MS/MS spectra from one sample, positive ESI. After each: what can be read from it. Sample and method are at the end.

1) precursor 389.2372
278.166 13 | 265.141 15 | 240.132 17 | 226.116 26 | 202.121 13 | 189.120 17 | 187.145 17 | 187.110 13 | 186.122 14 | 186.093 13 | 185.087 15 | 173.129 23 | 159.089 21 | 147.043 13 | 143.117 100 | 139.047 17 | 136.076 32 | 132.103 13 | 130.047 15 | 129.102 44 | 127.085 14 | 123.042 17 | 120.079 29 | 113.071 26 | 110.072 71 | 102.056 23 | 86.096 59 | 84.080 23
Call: Small ions: 136.076 C8H10NO+, 129.102 C6H13N2O+, 86.096 C5H12N+. Retention 2.9 min.

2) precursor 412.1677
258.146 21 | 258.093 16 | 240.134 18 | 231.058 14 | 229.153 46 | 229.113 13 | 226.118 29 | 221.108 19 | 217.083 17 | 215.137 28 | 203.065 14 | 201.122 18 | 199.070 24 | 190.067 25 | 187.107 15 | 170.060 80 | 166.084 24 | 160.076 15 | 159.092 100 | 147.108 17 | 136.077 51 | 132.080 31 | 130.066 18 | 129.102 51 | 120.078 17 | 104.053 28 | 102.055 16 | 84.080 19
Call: Small ions: 132.080 C9H10N+, 130.066 C9H8N+, 129.102 C6H13N2O+, 102.055 C4H8NO2+, 84.080 C5H10N+. Retention 3.0 min.

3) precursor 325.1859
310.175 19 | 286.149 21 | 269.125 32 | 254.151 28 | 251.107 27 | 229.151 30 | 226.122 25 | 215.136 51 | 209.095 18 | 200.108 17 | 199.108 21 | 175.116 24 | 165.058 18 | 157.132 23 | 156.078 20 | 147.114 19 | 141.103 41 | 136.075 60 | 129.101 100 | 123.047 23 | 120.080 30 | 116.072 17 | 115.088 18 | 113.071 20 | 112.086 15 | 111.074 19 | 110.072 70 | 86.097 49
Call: Ranked ion formulas (unconfirmed): C15H25N4O4+ 0.14. Small ions: 141.103 C7H13N2O+, 120.080 C8H10N+, 113.071 C5H9N2O+. Retention 2.9 min.

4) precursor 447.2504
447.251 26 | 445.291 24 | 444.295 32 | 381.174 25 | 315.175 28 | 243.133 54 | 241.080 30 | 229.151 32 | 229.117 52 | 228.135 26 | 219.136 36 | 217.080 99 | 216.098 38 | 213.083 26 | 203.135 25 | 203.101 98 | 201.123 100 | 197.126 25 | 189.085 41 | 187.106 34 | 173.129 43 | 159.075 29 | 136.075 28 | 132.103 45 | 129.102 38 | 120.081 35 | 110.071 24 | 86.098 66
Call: Small ions: 173.129 C8H17N2O2+, 129.102 C6H13N2O+, 120.081 C8H10N+, 110.071 C5H8N3+. Retention 2.9 min.

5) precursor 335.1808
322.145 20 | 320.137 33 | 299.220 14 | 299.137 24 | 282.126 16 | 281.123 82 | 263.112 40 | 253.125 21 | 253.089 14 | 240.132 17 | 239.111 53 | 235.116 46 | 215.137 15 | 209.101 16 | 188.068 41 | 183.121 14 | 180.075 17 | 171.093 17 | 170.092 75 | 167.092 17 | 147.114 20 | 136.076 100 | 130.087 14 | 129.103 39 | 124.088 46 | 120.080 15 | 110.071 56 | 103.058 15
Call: Small ions: 170.092 C7H12N3O2+, 167.092 C7H11N4O+, 129.103 C6H13N2O+, 120.080 C8H10N+, 110.071 C5H8N3+. Retention 2.9 min.

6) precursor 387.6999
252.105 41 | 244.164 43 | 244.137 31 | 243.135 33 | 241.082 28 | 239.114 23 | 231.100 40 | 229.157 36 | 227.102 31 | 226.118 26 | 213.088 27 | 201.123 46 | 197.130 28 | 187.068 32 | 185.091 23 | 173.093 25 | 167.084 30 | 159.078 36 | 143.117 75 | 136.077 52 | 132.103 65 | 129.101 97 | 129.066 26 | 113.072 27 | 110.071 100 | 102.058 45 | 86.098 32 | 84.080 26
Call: Small ions: 129.066 C5H9N2O2+, 110.071 C5H8N3+, 84.080 C5H10N+. Retention 2.9 min.

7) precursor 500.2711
500.267 13 <C22H38N5O8+ precursor> | 498.304 18 | 474.232 11 | 446.237 12 <C19H34N4O8+•> | 399.233 15 | 369.175 47 <C16H25N4O6+> | 351.163 16 | 286.139 17 <C12H20N3O5+> | 280.161 15 <C9H22N5O5+> | 268.138 13 <C10H22NO7+> | 260.196 15 <C12H26N3O3+> | 243.132 40 <C9H17N5O3+•> | 240.133 46 <C11H18N3O3+> | 230.112 14 <C9H16N3O4+> | 222.123 30 <C11H16N3O2+> | 215.135 13 | 213.088 12 <C12H11N3O+•> | 197.129 28 <C10H17N2O2+> | 195.110 21 | 187.069 13 <C5H9N5O3+•> | 145.100 13 <C11H13+> | 143.118 13 <C7H15N2O+> | 136.075 17 <C8H10NO+> | 132.100 13 | 129.101 100 <C6H13N2O+> | 110.071 12 <C5H8N3+> | 84.082 15 | 84.045 19 <C4H6NO+>
Call: Best ion formula, uncertain: C22H38N5O8+. Retention 2.9 min.

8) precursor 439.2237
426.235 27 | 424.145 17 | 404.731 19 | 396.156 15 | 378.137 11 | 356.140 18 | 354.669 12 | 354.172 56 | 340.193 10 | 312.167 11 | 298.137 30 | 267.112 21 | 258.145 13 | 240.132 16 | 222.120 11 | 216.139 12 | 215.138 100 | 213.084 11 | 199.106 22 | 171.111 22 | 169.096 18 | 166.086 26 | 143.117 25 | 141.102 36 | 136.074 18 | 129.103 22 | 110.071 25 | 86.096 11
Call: Small ions: 143.117 C7H15N2O+, 141.102 C7H13N2O+, 110.071 C5H8N3+, 86.096 C5H12N+. Retention 2.9 min.

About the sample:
Species: Homo sapiens
Acquired on: maXis
Extract: ethyl acetate and methanol
Clinical group: cystic fibrosis
Material: sputum
Method: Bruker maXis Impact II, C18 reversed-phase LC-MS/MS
Data set: Longitudinal CF Sputum Samples
Keywords: Cystic Fibrosis
MassIVE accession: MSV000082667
